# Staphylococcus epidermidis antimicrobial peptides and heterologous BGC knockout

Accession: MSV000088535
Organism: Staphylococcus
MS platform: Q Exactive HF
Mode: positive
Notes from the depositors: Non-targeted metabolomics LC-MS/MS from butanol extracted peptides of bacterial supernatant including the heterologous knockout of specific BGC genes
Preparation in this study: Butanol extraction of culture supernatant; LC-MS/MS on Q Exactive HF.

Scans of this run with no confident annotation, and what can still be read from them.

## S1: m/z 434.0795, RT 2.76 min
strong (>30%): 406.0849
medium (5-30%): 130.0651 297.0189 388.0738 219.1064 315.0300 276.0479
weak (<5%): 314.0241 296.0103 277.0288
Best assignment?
Precursor loses CO to 406.0849. By mass alone: 130.0651 C9H8N+. Possible markers: 130.0651 (indole methylene).

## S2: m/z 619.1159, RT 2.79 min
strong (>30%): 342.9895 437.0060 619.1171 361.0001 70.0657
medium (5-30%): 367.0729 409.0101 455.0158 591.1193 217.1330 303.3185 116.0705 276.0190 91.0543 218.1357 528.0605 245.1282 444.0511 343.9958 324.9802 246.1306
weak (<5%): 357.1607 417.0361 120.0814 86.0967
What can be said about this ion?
By mass alone: 116.0705 C5H10NO2+, 91.0543 C7H7+, 70.0657 C4H8N+. Possible markers: 70.0657 (proline immonium).

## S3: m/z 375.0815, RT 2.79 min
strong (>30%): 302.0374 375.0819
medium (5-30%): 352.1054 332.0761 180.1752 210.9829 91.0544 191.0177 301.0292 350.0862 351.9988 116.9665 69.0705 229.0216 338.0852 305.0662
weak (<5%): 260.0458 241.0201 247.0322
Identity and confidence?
Precursor loses HNCO to 332.0761. By mass alone: 91.0544 C7H7+, 69.0705 C5H9+.

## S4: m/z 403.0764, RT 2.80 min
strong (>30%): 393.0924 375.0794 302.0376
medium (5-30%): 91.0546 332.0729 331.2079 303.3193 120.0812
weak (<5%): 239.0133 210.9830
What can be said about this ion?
By mass alone: 120.0812 C8H10N+, 91.0546 C7H7+. Possible markers: 91.0546 (benzyl or tropylium).

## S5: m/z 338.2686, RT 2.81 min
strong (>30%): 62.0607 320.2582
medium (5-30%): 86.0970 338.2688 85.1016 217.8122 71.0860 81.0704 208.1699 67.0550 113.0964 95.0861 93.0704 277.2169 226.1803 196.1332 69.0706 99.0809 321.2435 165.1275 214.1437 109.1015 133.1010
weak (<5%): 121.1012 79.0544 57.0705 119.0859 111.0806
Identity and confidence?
Assigned ions: 86.0970 C5H12N+, 85.1016 C6H13+, 62.0607 C2H8NO+. Likely the lipid NAE 18:3;O (C20H35NO3, [M+H]+).

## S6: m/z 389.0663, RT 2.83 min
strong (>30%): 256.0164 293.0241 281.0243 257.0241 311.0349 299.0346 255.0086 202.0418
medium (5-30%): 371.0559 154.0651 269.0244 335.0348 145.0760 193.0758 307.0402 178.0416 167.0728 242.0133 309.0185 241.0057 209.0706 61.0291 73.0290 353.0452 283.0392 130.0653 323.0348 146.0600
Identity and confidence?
Peaks explained: 293.0241 C14H11Cl2N2O+, 281.0243 C13H11Cl2N2O+, 256.0164 C14H7ClNO2+. Ion C16H19Cl2N2O5+, likely [M+H]+ of C16H18Cl2N2O5; structure open.

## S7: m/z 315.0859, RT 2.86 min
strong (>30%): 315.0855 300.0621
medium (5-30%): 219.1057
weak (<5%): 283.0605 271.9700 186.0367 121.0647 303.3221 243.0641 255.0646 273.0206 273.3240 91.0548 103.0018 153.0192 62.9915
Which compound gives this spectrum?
Peaks explained: 283.0605 C16H11O5+, 153.0192 C7H5O4+, 121.0647 C8H9O+, 91.0548 C7H7+. Ion C17H15O6+, likely [M+H]+ of C17H14O6; structure open.

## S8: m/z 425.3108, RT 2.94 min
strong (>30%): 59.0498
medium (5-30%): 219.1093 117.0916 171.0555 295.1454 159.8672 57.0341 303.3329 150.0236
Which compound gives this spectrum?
Best structure, with high confidence: PPG (7), CC(O)COC(C)COC(C)COC(C)COC(C)COC(C)COC(C)CO (C21H44O8, [M+H]+). Class: Organooxygen compounds. A better scan would help confirm this.
Ranked candidates for C21H44O8 [M+H]+: PPG (7), CC(O)COC(C)COC(C)COC(C)COC(C)COC(C)COC(C)CO, p=0.92; something else, p=0.08

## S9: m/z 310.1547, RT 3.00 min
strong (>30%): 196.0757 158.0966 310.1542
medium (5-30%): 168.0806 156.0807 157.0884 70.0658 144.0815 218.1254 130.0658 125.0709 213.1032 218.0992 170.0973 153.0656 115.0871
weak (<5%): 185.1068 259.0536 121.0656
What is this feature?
Fragments: 196.0757 C13H10NO+, 168.0806 C12H10N+, 158.0966 C11H12N+, 156.0807 C11H10N+, 144.0815 C10H10N+, 70.0658 C4H8N+. Tentatively CC1c2[nH]c3ccccc3c2CC2C(=O)N3CCCC3C(=O)N21 or a related isomer (C18H19N3O2, [M+H]+). Class: Indoles and derivatives.
Ranked candidates for C18H19N3O2 [M+H]+: CC1c2[nH]c3ccccc3c2CC2C(=O)N3CCCC3C(=O)N21, p=0.52; C=CCN1CC(=O)N2C(Cc3c([nH]c4ccccc34)C2C)C1=O, p=0.06; something else, p=0.42

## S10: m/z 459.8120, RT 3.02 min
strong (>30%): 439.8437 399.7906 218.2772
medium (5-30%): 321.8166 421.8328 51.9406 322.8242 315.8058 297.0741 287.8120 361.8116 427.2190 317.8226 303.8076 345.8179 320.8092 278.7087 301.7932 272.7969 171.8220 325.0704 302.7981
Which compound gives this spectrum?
Likely inorganic or metal-containing ion.

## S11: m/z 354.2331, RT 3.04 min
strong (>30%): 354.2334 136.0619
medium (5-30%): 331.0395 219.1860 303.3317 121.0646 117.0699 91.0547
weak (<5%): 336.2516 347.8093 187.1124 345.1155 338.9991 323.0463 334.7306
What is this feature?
By mass alone: 136.0619 C5H6N5+, 121.0646 C8H9O+, 117.0699 C9H9+, 91.0547 C7H7+. Possible markers: 136.0619 (protonated adenine).

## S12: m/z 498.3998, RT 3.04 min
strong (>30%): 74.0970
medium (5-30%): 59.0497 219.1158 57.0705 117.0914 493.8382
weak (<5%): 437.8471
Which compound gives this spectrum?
By mass alone: 117.0914 C6H13O2+, 74.0970 C4H12N+, 59.0497 C3H7O+, 57.0705 C4H9+.

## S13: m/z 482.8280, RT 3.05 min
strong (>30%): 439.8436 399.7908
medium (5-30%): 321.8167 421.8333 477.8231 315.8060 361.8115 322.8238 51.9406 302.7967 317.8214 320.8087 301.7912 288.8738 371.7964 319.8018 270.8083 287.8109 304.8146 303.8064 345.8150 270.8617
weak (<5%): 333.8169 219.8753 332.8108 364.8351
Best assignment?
Likely inorganic or metal-containing ion.

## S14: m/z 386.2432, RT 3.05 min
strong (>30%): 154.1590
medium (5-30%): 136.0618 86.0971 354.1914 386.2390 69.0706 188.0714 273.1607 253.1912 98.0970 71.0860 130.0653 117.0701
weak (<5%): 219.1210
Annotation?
Candidate ion formulas, none certain: C22H32N3O3+ (score 0.56, explains 66%). The first would be C22H31N3O3 as [M+H]+. Under C22H32N3O3+: fragments: 188.0714 C11H10NO2+, 154.1590 C10H20N+, 86.0971 C5H12N+, 69.0706 C5H9+.

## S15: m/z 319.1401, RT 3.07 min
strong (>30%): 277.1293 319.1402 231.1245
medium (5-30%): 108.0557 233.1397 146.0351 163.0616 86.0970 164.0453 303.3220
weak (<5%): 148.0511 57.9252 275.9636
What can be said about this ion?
Main product ions: 277.1293 C13H17N4O3+, 233.1397 C12H17N4O+, 231.1245 C12H15N4O+, 163.0616 C7H7N4O+, 146.0351 C7H4N3O+, 108.0557 C5H6N3+. Ion C15H19N4O4+, likely [M+H]+ of C15H18N4O4; structure open.

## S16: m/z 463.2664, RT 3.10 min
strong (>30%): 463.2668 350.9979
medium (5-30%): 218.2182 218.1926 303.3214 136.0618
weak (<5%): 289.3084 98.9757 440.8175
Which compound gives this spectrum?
Tentative composition C21H44KO8+. Another ion of the same compound would help confirm this.

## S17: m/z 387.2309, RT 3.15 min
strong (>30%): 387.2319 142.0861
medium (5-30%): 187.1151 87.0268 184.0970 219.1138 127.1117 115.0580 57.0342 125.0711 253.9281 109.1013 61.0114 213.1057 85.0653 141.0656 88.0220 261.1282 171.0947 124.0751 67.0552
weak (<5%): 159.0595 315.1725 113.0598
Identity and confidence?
By mass alone: 127.1117 C8H15O+, 125.0711 C6H9N2O+, 113.0598 C6H9O2+, 109.1013 C8H13+, 85.0653 C5H9O+.

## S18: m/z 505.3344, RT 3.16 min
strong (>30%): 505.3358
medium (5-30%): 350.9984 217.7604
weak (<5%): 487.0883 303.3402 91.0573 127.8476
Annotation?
Ion formula C24H50NaO9+; adduct and structure open. Another ion of the same compound would help confirm this.

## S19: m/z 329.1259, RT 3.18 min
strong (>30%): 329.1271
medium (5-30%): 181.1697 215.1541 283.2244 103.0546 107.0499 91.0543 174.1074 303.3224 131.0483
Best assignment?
By mass alone: 103.0546 C8H7+, 91.0543 C7H7+. Possible markers: 91.0543 (benzyl or tropylium).
